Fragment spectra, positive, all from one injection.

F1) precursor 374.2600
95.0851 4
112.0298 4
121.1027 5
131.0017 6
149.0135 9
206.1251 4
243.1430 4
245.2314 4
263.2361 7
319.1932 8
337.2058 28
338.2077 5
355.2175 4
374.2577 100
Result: Low-mass fragments fit 121.1027 C9H13+. Observed at 553 s.

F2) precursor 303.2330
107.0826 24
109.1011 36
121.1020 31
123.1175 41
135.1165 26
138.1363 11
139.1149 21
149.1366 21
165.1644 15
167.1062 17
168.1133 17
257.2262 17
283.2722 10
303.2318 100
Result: The ion is C20H31O2+. Observed at 554 s.

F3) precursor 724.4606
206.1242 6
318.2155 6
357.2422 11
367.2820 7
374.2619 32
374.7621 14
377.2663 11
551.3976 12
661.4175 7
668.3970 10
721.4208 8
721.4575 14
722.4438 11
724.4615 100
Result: Neutral losses: C4H8 to 668.3970. Observed at 557 s.

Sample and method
Organism or sample type: Mus musculus
Mass spectrometer: maXis
This injection: material: feces; time: 11 months; health: NASH, obese, no b or t cells; antibiotics: none; genotype: Rag1 knockout; method: reverse phase C18, ESI positive, maXis Impact HD; strain: C57Bl/6; treatment: high-fat diet; extract: ethanol-water (9:1)
Project: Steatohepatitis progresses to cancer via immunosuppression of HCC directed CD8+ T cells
